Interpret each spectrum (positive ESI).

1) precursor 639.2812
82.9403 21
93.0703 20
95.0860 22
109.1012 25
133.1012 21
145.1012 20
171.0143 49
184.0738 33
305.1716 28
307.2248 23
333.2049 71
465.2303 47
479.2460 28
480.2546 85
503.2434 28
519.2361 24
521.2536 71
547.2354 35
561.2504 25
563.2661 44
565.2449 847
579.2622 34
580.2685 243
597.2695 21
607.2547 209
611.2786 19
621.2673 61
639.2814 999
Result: Ion formula probably C36H39N4O7+. tR 7.8 min.
Peak formulas, by exact mass: m/z 171.0143 C4H3N4O4+; m/z 480.2546 C32H34NO3+ (loss of C4H5N3O4); m/z 547.2354 C33H31N4O4+ (loss of C3H8O3); m/z 563.2661 C34H35N4O4+ (loss of C2H4O3); m/z 565.2449 C33H33N4O5+ (loss of C3H6O2); m/z 607.2547 C35H35N4O6+ (loss of CH4O); m/z 639.2814 C36H39N4O7+ precursor

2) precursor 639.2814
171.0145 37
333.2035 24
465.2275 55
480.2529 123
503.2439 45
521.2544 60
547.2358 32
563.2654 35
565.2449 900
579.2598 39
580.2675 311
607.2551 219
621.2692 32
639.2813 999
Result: Ion formula probably C36H39N4O7+. tR 7.8 min.
Peak formulas, by exact mass: m/z 171.0145 C4H3N4O4+; m/z 480.2529 C32H34NO3+ (loss of C4H5N3O4); m/z 565.2449 C33H33N4O5+ (loss of C3H6O2); m/z 579.2598 C34H35N4O5+ (loss of C2H4O2); m/z 580.2675 C34H36N4O5+•; m/z 607.2551 C35H35N4O6+ (loss of CH4O); m/z 639.2813 C36H39N4O7+ precursor

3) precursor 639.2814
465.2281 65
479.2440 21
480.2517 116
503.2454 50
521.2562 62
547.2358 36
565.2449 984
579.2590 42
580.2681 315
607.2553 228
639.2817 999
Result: Ion formula probably C36H39N4O7+. tR 7.8 min.
Peak formulas, by exact mass: m/z 521.2562 C32H33N4O3+ (loss of C4H6O4); m/z 565.2449 C33H33N4O5+ (loss of C3H6O2); m/z 579.2590 C34H35N4O5+ (loss of C2H4O2); m/z 607.2553 C35H35N4O6+ (loss of CH4O); m/z 639.2817 C36H39N4O7+ precursor

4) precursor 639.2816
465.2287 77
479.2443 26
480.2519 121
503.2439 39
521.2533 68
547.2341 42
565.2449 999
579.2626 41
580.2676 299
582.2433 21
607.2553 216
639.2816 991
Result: Ion formula probably C36H39N4O7+. tR 7.8 min.
Peak formulas, by exact mass: m/z 547.2341 C33H31N4O4+ (loss of C3H8O3); m/z 565.2449 C33H33N4O5+ (loss of C3H6O2); m/z 580.2676 C34H36N4O5+•; m/z 607.2553 C35H35N4O6+ (loss of CH4O); m/z 639.2816 C36H39N4O7+ precursor

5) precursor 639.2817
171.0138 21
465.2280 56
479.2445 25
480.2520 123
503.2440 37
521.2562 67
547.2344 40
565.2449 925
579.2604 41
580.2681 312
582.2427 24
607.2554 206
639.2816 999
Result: Ion formula probably C36H39N4O7+. tR 7.8 min.
Peak formulas, by exact mass: m/z 521.2562 C32H33N4O3+ (loss of C4H6O4); m/z 547.2344 C33H31N4O4+ (loss of C3H8O3); m/z 565.2449 C33H33N4O5+ (loss of C3H6O2); m/z 579.2604 C34H35N4O5+ (loss of C2H4O2); m/z 607.2554 C35H35N4O6+ (loss of CH4O); m/z 639.2816 C36H39N4O7+ precursor

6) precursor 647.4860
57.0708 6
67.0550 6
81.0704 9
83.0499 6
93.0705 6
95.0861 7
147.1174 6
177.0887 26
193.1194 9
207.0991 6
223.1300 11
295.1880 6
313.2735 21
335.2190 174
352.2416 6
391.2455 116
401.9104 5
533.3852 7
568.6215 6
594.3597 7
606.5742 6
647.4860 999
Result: C37H68NaO7+; most likely C37H68O7 as [M+Na]+. No structure assigned. tR 7.8 min.
Peak formulas, by exact mass: m/z 81.0704 C6H9+; m/z 95.0861 C7H11+; m/z 177.0887 C9H14NaO2+; m/z 193.1194 C10H18NaO2+; m/z 223.1300 C11H20NaO3+; m/z 313.2735 C19H37O3+; m/z 335.2190 C18H32NaO4+; m/z 391.2455 C21H36NaO5+; m/z 647.4860 C37H68NaO7+ precursor

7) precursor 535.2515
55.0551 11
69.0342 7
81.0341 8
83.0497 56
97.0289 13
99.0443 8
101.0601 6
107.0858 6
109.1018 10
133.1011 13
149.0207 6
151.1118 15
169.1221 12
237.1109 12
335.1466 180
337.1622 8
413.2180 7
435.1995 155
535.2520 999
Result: Ion formula probably C26H40NaO10+. tR 7.9 min.
Structure candidates for C26H40O10 [M+Na]+, most likely first: CC=C(C)C(=O)OC1C(C)CCC(=O)C(C)(O)C(OC(=O)C(C)CC)C2OC(=O)C(COC)C2C1O: 0.13; not listed: 0.87
Peak formulas, by exact mass: m/z 55.0551 C4H7+; m/z 81.0341 C5H5O+; m/z 83.0497 C5H7O+; m/z 97.0289 C5H5O2+; m/z 99.0443 C5H7O2+; m/z 109.1018 C8H13+; m/z 133.1011 C10H13+; m/z 151.1118 C10H15O+; m/z 169.1221 C10H17O2+; m/z 237.1109 C11H18NaO4+; m/z 335.1466 C16H24NaO6+; m/z 337.1622 C16H26NaO6+ (loss of C10H14O4); m/z 435.1995 C21H32NaO8+ (loss of C5H8O2); m/z 535.2520 C26H40NaO10+ precursor

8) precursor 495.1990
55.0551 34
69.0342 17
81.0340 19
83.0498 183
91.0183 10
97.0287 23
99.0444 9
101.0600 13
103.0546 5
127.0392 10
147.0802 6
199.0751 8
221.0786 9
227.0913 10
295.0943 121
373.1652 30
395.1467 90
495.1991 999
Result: C26H32NaO8+; most likely C26H32O8 as [M+Na]+. No structure assigned. tR 7.9 min.
Peak formulas, by exact mass: m/z 55.0551 C4H7+; m/z 69.0342 C4H5O+; m/z 81.0340 C5H5O+; m/z 83.0498 C5H7O+; m/z 97.0287 C5H5O2+; m/z 99.0444 C5H7O2+; m/z 101.0600 C5H9O2+; m/z 127.0392 C6H7O3+; m/z 199.0751 C13H11O2+; m/z 221.0786 C10H14NaO4+; m/z 227.0913 C11H15O5+; m/z 295.0943 C16H16NaO4+; m/z 373.1652 C21H25O6+ (loss of C5H7NaO2); m/z 395.1467 C21H24NaO6+ (loss of C5H8O2); m/z 495.1991 C26H32NaO8+ precursor

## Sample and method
Sample origin: Euthamia graminifolia
Mass spectrometer: Orbitrap Fusion
Setting: botanical garden, adult live plants
Material: flower
Data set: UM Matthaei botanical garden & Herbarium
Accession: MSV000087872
